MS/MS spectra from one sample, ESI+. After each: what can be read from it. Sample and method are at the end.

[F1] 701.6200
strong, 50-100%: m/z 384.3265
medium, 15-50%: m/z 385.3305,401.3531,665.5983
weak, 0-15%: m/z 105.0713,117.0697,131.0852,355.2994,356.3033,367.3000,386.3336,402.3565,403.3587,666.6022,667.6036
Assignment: Tentative composition C44H81N2O4+. Class: Fatty Acyls. (p = 0.67). Elutes at 574 s.
Possible structures for C44H80N2O4 [M+H]+ (probability): CCCCCCC(O)CCCCCCCCCCC(=O)NCc1cccc(CNC(=O)CCCCCCCCCCC(O)CCCCCC)c1 0.28; CCCCCCC(O)CCCCCCCCCCC(=O)NCc1ccc(CNC(=O)CCCCCCCCCCC(O)CCCCCC)cc1 0.17; CCCCCCCC(O)CCCCCCCCCC(=O)NCc1cccc(CNC(=O)CCCCCCCCCC(O)CCCCCCC)c1 0.03; other 0.52
Peaks: 665.5983 C44H77N2O2+ (loss of 2 H2O); 401.3531 C26H45N2O+; 384.3265 C26H42NO+; 355.2994 C25H39O+; 131.0852 C10H11+

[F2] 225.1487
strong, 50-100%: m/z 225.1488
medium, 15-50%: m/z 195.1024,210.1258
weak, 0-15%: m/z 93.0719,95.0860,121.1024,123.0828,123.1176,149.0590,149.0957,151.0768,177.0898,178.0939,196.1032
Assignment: Tentative composition C13H21O3+. The call may need more than this one scan. (p = 0.83). Elutes at 332 s.
Peaks: 225.1488 C13H21O3+ (precursor); 210.1258 C12H18O3+•; 195.1024 C11H15O3+ (loss of C2H6); 149.0957 C10H13O+ (loss of C3H8O2); 123.1176 C9H15+ (loss of C4H6O3); 121.1024 C9H13+ (loss of C4H8O3); 95.0860 C7H11+ (loss of C6H10O3)

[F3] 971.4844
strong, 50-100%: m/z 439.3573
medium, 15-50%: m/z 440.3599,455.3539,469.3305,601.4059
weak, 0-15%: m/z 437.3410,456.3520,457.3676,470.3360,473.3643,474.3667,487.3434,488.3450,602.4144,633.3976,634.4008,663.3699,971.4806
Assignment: [M+H]+ of C48H74O20; a weak lead is CC1(C(=O)OC2OC(CO)C(O)C(O)C2O)CCC2(C)CCC3(C)C(=CCC4C5(C)CCC(OC6OC(C(=O)O)C(O)C(O)C6OC6OC(C(=O)O)C(O)C(O)C6O)C(C)(C)C5CCC43C)C2C1 or something close to it. (p = 0.52). Elutes at 305 s.
Possible structures for C48H74O20 [M+H]+ (probability): CC1(C(=O)OC2OC(CO)C(O)C(O)C2O)CCC2(C)CCC3(C)C(=CCC4C5(C)CCC(OC6OC(C(=O)O)C(O)C(O)C6OC6OC(C(=O)O)C(O)C(O)C6O)C(C)(C)C5CCC43C)C2C1 0.21; other 0.79
Peaks: 971.4806 C48H75O20+ (precursor); 487.3434 C30H47O5+; 473.3643 C30H49O4+; 469.3305 C30H45O4+; 457.3676 C30H49O3+; 455.3539 C30H47O3+; 439.3573 C30H47O2+; 437.3410 C30H45O2+

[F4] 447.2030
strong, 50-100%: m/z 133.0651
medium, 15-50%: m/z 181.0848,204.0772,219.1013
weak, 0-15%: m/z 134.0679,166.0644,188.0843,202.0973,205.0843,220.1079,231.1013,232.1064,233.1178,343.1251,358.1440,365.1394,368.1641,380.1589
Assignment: [M+H]+ of C24H30O8; best candidate, uncertain: epiyangambin, COc1cc(C2OCC3C(c4cc(OC)c(OC)c(OC)c4)OCC23)cc(OC)c1OC. Class: Furanoid lignans. (p = 0.58). Elutes at 350 s.
Possible structures for C24H30O8 [M+H]+ (probability): epiyangambin, COc1cc(C2OCC3C(c4cc(OC)c(OC)c(OC)c4)OCC23)cc(OC)c1OC 0.58; other 0.42
Peaks: 365.1394 C22H21O5+ (loss of C2H10O3); 233.1178 C14H17O3+; 231.1013 C14H15O3+; 219.1013 C13H15O3+; 188.0843 C12H12O2+•; 133.0651 C9H9O+

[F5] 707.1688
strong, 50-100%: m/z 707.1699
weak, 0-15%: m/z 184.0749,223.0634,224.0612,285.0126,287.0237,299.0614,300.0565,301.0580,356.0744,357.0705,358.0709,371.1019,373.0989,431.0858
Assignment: Likely siloxane background ion. A better scan would help confirm this. (p = 0.93). Elutes at 601 s.

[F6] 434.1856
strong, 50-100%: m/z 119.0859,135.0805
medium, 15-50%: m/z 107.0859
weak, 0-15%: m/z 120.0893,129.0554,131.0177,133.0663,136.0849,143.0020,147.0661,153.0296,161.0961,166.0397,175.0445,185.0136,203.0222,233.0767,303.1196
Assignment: Fragments with one fitting formula: 153.0296 C6H5N2O3+, 135.0805 C9H11O+, 129.0554 C6H9O3+, 119.0859 C9H11+, 107.0859 C8H11+. Elutes at 378 s.

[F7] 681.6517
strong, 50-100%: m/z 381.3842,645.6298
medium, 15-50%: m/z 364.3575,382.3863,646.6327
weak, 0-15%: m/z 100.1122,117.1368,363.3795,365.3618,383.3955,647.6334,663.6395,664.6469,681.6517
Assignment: [M+H]+ of C42H84N2O4; a weak lead is CCCCCCC(O)CCCCCCCCCCC(=O)NCCCCCCNC(=O)CCCCCCCCCCC(O)CCCCCC or something close to it. Class: Fatty Acyls. (p = 0.51). Elutes at 578 s.
Possible structures for C42H84N2O4 [M+H]+ (probability): CCCCCCC(O)CCCCCCCCCCC(=O)NCCCCCCNC(=O)CCCCCCCCCCC(O)CCCCCC 0.51; CCCCCCCCC(O)CCCCCCCCC(=O)NCCCCCCNC(=O)CCCCCCCCC(O)CCCCCCCC 0.04; other 0.45
Peaks: 681.6517 C42H85N2O4+ (precursor); 663.6395 C42H83N2O3+ (loss of H2O); 645.6298 C42H81N2O2+ (loss of 2 H2O); 381.3842 C24H49N2O+; 364.3575 C24H46NO+; 100.1122 C6H14N+

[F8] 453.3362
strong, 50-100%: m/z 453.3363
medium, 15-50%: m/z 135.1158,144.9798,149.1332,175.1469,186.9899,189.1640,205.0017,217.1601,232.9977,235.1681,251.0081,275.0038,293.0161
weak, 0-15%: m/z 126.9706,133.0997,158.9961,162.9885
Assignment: Fragments with one fitting formula: 149.1332 C11H17+. Elutes at 338 s.

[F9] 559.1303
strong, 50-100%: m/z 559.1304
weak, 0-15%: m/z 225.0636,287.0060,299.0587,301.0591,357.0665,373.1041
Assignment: Likely siloxane background ion. A better scan would help confirm this. (p = 0.93). Elutes at 537 s.

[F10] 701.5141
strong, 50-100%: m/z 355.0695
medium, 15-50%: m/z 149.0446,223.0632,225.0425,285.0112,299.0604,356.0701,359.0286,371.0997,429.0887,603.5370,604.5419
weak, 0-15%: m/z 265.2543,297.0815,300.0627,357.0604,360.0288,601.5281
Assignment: Likely siloxane background ion. (p = 0.95). Elutes at 601 s.

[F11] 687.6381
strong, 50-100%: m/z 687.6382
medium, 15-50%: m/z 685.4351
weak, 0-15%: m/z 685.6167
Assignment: The ion is C42H84N2NaO3+. Another ion of the same compound would help confirm this. Elutes at 680 s.

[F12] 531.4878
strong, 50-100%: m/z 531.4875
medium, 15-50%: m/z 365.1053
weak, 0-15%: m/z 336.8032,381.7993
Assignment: The ion is C32H64N2NaO2+. Another ion of the same compound would help confirm this. Elutes at 671 s.

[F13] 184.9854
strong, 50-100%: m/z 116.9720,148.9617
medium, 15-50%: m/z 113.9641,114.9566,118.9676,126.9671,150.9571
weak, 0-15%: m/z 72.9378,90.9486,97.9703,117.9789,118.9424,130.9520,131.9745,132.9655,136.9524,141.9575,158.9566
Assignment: Likely inorganic or metal-containing ion. (p = 0.80). Elutes at 795 s.

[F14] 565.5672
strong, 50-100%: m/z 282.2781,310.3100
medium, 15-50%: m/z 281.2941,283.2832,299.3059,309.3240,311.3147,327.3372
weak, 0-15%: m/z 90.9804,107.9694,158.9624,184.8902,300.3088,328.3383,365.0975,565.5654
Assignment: The ion is C36H73N2O2+. A better scan would help confirm this. Elutes at 788 s.

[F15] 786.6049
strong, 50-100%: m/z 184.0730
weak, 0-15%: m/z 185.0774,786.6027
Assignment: The ion is C44H85NO8P+. (p = 0.99). Elutes at 459 s.
Peaks: 786.6027 C44H85NO8P+ (precursor); 184.0730 C5H15NO4P+

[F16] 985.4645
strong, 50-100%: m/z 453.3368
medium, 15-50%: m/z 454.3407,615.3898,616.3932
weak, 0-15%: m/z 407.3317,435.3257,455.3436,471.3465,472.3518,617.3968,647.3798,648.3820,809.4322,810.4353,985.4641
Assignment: [M+H]+ of C48H72O21; a weak lead is CC1(C(=O)OC2OC(CO)C(O)C(O)C2O)CCC2(C)CCC3(C)C(=CC(=O)C4C5(C)CCC(OC6OC(C(=O)O)C(O)C(O)C6OC6OC(C(=O)O)C(O)C(O)C6O)C(C)(C)C5CCC43C)C2C1 or something close to it. (p = 0.62). Elutes at 294 s.
Possible structures for C48H72O21 [M+H]+ (probability): CC1(C(=O)OC2OC(CO)C(O)C(O)C2O)CCC2(C)CCC3(C)C(=CC(=O)C4C5(C)CCC(OC6OC(C(=O)O)C(O)C(O)C6OC6OC(C(=O)O)C(O)C(O)C6O)C(C)(C)C5CCC43C)C2C1 0.62; CC1(C(=O)O)CCC2(C)CCC3(C)C(=CC(=O)C4C5(C)CCC(OC6OC(C(=O)O)C(O)C(O)C6OC6OC(C(=O)O)C(O)C(O)C6OC6OC(CO)C(O)C(O)C6O)C(C)(C)C5CCC43C)C2C1 0.06; CC12CCC(C)(C(=O)O)C(C3OC(CO)C(O)C(O)C3O)C1C1=CC(=O)C3C4(C)CCC(OC5OC(C(=O)O)C(O)C(O)C5OC5OC(C(=O)O)C(O)C(O)C5O)C(C)(C)C4CCC3(C)C1(C)CC2 0.04; CC1(C(=O)O)CCC2(C)CCC3(C)C(=CC(=O)C4C5(C)CCC(OC6OC(C(=O)O)C(O)C(O)C6OC6OC(C(=O)O)C(OC7OC(CO)C(O)C(O)C7O)C(O)C6O)C(C)(C)C5CCC43C)C2C1 0.03; other 0.25
Peaks: 985.4641 C48H73O21+ (precursor); 809.4322 C42H65O15+ (loss of C6H8O6); 647.3798 C36H55O10+; 615.3898 C36H55O8+; 471.3465 C30H47O4+; 453.3368 C30H45O3+

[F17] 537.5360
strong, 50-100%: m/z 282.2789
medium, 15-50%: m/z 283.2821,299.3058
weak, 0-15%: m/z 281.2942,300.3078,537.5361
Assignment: [M+H]+ of C34H68N2O2; a weak lead is N-[2-(hexadecanoylamino)ethyl]hexadecanamide, CCCCCCCCCCCCCCCC(=O)NCCNC(=O)CCCCCCCCCCCCCCC or something close to it. (p = 0.68). Elutes at 719 s.
Possible structures for C34H68N2O2 [M+H]+ (probability): N-[2-(hexadecanoylamino)ethyl]hexadecanamide, CCCCCCCCCCCCCCCC(=O)NCCNC(=O)CCCCCCCCCCCCCCC 0.68; other 0.32
Peaks: 537.5361 C34H69N2O2+ (precursor); 299.3058 C18H39N2O+; 282.2789 C18H36NO+

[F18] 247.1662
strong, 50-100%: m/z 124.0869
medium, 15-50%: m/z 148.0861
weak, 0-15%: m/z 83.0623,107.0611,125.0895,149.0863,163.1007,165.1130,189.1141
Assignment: Tentative composition C12H19N6+. Another ion of the same compound would help confirm this. (p = 0.84). Elutes at 790 s.
Peaks: 165.1130 C8H13N4+ (loss of C4H6N2); 124.0869 C6H10N3+ (loss of C6H9N3); 107.0611 C6H7N2+ (loss of C6H12N4)

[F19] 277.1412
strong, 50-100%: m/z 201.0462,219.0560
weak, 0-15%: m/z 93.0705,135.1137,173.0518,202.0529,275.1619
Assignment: The ion is C14H22NaO4+. Another ion of the same compound would help confirm this. Much of the strong signal is not assigned to this ion. Elutes at 332 s.

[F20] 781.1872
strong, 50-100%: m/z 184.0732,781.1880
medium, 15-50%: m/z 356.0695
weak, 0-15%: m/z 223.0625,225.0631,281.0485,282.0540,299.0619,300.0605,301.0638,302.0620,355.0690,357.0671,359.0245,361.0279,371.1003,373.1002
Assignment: Likely siloxane background ion. A better scan would help confirm this. (p = 0.93). Elutes at 629 s.

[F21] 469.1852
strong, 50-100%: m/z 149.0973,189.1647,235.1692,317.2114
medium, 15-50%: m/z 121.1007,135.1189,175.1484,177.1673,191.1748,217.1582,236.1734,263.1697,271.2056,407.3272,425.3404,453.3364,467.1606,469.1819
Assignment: Tentative composition C24H30NaO8+. A better scan would help confirm this. (p = 0.66). Elutes at 327 s.
Peaks: 469.1819 C24H30NaO8+ (precursor); 317.2114 C20H29O3+ (loss of C4HNaO5); 271.2056 C19H27O+ (loss of C5H3NaO7); 235.1692 C15H23O2+; 217.1582 C15H21O+; 189.1647 C14H21+; 175.1484 C13H19+; 149.0973 C10H13O+; 121.1007 C9H13+

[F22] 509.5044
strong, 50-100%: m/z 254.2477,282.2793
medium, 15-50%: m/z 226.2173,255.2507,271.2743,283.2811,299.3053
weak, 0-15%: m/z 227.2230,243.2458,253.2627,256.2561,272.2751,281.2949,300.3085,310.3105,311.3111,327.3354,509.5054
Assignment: [M+H]+ of C32H64N2O2; a weak lead is N-[2-(tetradecanoylamino)ethyl]hexadecanamide, CCCCCCCCCCCCCCCC(=O)NCCNC(=O)CCCCCCCCCCCCC or something close to it. Class: Fatty Acyls. (p = 0.50). Elutes at 670 s.
Possible structures for C32H64N2O2 [M+H]+ (probability): N-[2-(tetradecanoylamino)ethyl]hexadecanamide, CCCCCCCCCCCCCCCC(=O)NCCNC(=O)CCCCCCCCCCCCC 0.50; other 0.50
Peaks: 509.5054 C32H65N2O2+ (precursor); 310.3105 C20H40NO+ (loss of C12H25NO); 299.3053 C18H39N2O+; 282.2793 C18H36NO+; 281.2949 C18H37N2+; 271.2743 C16H35N2O+; 254.2477 C16H32NO+; 226.2173 C14H28NO+

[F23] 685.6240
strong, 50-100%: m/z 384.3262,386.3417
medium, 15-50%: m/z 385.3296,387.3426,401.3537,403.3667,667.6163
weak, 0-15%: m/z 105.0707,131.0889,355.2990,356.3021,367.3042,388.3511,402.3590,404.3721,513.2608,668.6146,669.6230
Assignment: Tentative composition C44H81N2O3+. (p = 0.59). Elutes at 665 s.
Possible structures for C44H80N2O3 [M+H]+ (probability): CCCCCCCCCCCCCCCCCC(=O)NCc1cccc(CNC(=O)CCCCCCCCCCC(O)CCCCCC)c1 0.26; other 0.74
Peaks: 667.6163 C44H79N2O2+ (loss of H2O); 401.3537 C26H45N2O+; 386.3417 C26H44NO+; 384.3262 C26H42NO+; 355.2990 C25H39O+; 105.0707 C8H9+

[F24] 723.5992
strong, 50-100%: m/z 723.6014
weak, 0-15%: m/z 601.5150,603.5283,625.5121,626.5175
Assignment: Tentative composition C44H80N2NaO4+. Another ion of the same compound would help confirm this. Elutes at 575 s.

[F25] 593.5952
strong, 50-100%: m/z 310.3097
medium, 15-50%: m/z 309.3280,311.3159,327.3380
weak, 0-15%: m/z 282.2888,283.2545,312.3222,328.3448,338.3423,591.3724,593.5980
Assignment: The ion is C38H77N2O2+. Elutes at 716 s.

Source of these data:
Source given for the study: food metagenome
MS platform: maXis
Method: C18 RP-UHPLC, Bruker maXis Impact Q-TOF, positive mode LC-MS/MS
Material: food and beverage
Extract: ethanol
Dataset: Global Foodomics dataset 3500
Keywords: food
Accession: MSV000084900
